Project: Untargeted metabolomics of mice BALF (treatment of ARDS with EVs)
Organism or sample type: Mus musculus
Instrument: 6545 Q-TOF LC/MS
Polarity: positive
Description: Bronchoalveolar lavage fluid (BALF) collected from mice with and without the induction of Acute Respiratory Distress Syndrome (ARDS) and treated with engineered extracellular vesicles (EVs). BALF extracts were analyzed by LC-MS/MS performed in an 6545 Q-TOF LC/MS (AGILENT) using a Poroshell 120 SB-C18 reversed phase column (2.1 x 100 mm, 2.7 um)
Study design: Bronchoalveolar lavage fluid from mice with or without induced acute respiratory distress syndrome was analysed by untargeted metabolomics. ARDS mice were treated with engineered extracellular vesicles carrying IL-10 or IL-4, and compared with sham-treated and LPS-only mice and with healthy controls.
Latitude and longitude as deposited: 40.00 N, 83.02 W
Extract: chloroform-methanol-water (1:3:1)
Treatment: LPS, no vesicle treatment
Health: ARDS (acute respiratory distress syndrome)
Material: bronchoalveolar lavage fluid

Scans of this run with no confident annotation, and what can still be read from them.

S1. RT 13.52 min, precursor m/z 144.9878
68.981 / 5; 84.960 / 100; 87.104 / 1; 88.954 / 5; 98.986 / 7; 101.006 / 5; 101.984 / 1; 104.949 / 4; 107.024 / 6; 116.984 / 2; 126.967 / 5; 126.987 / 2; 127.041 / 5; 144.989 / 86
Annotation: Likely inorganic or metal-containing ion.

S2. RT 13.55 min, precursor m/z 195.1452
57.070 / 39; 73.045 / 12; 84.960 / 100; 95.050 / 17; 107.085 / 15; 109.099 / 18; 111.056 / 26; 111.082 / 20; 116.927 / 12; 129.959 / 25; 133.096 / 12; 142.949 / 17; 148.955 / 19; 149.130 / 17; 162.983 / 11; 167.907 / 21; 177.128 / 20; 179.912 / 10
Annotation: Unknown.

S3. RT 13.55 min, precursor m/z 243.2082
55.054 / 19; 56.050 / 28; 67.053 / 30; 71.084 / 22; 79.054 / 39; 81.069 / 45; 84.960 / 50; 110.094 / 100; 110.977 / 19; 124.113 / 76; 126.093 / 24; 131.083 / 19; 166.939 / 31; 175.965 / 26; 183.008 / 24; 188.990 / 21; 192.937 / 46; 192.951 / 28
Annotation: Unknown.

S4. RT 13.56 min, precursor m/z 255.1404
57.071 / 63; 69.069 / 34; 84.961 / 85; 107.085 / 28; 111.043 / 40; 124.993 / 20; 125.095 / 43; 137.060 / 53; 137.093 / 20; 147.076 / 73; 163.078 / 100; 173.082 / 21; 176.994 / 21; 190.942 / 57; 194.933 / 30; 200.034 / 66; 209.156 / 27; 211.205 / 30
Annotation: Unassigned.

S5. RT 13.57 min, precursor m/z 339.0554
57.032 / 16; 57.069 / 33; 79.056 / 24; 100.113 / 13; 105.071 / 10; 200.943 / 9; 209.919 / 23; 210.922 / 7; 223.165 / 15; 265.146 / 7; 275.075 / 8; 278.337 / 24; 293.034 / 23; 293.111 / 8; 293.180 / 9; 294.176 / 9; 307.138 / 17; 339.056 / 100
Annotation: No confident match or formula.

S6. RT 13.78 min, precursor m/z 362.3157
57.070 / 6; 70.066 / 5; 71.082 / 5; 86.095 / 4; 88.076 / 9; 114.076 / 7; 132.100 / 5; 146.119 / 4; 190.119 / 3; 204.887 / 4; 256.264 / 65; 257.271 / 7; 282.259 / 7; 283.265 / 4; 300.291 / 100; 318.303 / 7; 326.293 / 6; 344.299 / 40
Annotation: No confident match or formula.

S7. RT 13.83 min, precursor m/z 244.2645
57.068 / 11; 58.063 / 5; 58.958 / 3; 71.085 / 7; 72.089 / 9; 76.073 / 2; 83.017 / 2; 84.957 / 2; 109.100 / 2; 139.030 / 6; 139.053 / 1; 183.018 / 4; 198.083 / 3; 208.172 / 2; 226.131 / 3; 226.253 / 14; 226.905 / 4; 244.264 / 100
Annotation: Composition C15H34NO+; not identified further.

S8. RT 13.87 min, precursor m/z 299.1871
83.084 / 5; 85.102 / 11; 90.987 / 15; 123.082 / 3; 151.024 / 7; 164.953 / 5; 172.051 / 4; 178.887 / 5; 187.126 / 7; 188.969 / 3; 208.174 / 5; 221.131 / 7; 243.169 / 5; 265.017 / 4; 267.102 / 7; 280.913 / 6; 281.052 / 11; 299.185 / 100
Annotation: Unknown.
